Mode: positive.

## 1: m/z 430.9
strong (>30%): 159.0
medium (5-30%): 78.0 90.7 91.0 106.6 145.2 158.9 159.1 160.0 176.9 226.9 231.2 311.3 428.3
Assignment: Likely inorganic or metal-containing ion. This scan alone may not settle the call. RT = 45.9 min

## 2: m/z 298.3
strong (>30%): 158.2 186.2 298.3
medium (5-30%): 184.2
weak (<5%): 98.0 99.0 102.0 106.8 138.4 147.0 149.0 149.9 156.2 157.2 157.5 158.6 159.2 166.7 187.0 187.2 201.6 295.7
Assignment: Best ion formula, uncertain: C20H44N+. This scan alone may not settle the call. RT = 27.1 min

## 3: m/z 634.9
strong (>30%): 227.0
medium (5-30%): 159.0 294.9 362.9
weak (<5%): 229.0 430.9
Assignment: Likely inorganic or metal-containing ion. This scan alone may not settle the call. RT = 46.4 min

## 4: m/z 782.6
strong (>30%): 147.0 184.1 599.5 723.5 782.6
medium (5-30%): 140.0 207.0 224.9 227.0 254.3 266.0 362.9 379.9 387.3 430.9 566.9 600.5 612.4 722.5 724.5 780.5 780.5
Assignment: Ion formula C42H82NNaO8P+; adduct and structure open. Likely class: Glycerophospholipids. This scan alone may not settle the call. RT = 41.3 min

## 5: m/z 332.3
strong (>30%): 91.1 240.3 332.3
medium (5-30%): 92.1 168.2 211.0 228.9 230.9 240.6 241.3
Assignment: Tentatively Benzyl-dimethyl-tetradecylammonium, CCCCCCCCCCCCCC[N+](C)(C)Cc1ccccc1 or a related isomer (C23H42N, [M]+). This scan alone may not settle the call. RT = 27.7 min.
Structure candidates for C23H42N [M]+, most likely first: Benzyl-dimethyl-tetradecylammonium, CCCCCCCCCCCCCC[N+](C)(C)Cc1ccccc1 0.23; something else 0.77

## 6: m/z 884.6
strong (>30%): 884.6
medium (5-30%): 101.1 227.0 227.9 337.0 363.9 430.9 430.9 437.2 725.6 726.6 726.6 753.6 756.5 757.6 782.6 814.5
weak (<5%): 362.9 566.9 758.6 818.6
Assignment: Best ion formula, uncertain: C46H87NNaO13+. Likely class: Sphingolipids. This ion alone may not settle the call. RT = 39.2 min

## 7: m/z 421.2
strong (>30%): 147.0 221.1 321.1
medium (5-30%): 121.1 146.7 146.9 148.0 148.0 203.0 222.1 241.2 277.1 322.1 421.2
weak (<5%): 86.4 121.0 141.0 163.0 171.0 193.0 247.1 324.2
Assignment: Ion C18H39NaO7P+, likely [M+Na]+ of C18H39O7P; structure open. Likely class: Organic phosphoric acids and derivatives. This scan alone may not settle the call. RT = 35.4 min.
Structure candidates for C18H39O7P [M+Na]+, most likely first: Tri(butoxyethyl)phosphate, CCCCOCCOP(=O)(OCCOCCCC)OCCOCCCC 0.16; something else 0.84

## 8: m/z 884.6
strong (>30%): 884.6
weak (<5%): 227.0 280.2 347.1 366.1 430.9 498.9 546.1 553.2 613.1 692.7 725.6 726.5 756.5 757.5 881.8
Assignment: Best ion formula, uncertain: C46H87NNaO13+. This ion alone may not settle the call. RT = 40.2 min

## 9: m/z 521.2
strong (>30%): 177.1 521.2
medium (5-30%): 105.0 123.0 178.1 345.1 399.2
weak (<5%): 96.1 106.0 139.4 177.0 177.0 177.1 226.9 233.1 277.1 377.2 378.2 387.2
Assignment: Best ion formula, uncertain: C28H34NaO8+. This scan alone may not settle the call. RT = 37.9 min

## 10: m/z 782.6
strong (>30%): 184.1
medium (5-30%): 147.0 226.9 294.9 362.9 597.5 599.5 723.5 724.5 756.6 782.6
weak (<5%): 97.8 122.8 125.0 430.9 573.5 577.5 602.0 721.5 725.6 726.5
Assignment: Ion formula C42H82NNaO8P+; adduct and structure open. Likely class: Glycerophospholipids. This scan alone may not settle the call. RT = 38.7 min

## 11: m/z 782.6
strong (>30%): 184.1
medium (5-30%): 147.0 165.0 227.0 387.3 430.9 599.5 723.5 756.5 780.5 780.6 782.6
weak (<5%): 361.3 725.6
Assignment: Tentatively the lipid PC 36:4 (C44H80NO8P, [M+H]+). This scan alone may not settle the call. RT = 38.1 min

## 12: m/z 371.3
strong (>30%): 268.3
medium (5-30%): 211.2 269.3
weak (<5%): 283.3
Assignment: Best ion formula, uncertain: C21H43N2O3+. This scan alone may not settle the call. RT = 27.9 min

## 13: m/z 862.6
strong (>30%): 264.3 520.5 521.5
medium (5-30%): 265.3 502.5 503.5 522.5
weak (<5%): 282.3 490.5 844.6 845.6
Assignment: Tentatively the lipid Hex2Cer 34:1;O2 (C46H87NO13, [M+H]+). This scan alone may not settle the call. RT = 40.0 min

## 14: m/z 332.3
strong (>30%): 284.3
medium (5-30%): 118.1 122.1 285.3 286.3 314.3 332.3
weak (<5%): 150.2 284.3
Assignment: Best ion formula, uncertain: C19H42NO3+. This scan alone may not settle the call. RT = 25.8 min.
Structure candidates for C19H41NO3 [M+H]+, most likely first: CCCCCCCCCCCCCCC[N+]([O-])(CCO)CCO (in silico) 0.13; something else 0.87

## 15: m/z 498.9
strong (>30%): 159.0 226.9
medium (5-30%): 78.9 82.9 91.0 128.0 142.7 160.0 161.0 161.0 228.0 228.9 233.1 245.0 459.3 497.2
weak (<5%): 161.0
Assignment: Likely inorganic or metal-containing ion. This scan alone may not settle the call. RT = 47.0 min

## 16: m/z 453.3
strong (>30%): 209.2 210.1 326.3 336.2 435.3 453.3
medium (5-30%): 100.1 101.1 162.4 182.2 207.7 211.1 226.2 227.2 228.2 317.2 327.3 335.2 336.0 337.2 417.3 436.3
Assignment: Ion formula C24H45N4O4+; adduct and structure open. Likely class: Lactams. This scan alone may not settle the call. RT = 18.0 min

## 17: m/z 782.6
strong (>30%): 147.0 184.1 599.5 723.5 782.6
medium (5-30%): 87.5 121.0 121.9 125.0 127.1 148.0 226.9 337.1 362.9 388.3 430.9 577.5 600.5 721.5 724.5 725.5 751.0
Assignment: Best ion formula, uncertain: C42H82NNaO8P+. Likely class: Glycerophospholipids. This scan alone may not settle the call. RT = 40.9 min

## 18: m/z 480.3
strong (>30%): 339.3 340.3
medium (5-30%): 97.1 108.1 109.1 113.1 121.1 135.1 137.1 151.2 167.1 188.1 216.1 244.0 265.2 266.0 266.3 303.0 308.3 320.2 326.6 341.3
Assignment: Best ion formula, uncertain: C23H47NO7P+. Likely class: Glycerophospholipids. This scan alone may not settle the call. RT = 32.5 min

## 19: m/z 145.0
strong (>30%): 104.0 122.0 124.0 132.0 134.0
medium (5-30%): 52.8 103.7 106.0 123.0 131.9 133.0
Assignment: Best ion formula, uncertain: C5H2N2NaS+. The call may need more than this one scan. RT = 41.5 min

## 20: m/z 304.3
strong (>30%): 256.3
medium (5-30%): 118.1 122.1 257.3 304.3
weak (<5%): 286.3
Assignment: Best ion formula, uncertain: C17H38NO3+. This scan alone may not settle the call. RT = 24.1 min

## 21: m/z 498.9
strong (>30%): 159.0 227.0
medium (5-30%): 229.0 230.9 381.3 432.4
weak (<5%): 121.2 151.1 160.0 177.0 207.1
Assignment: Likely inorganic or metal-containing ion. This scan alone may not settle the call. RT = 45.0 min

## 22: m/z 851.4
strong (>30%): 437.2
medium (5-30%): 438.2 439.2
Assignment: Best ion formula, uncertain: C48H60NaO12+. This scan alone may not settle the call. RT = 30.4 min

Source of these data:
Source: Homo sapiens
Instrument: maXis
Study design: Sputum samples from people with cystic fibrosis are compared with samples from non-CF (healthy) individuals by LC-MS/MS on a maXis instrument. The design supports a comparison of disease groups.
Clinical group: non-CF healthy
Method: maXis instrument, HPLC
Material: sputum
Study: CF sputum HPLC CF v non-CF maxis
Accession: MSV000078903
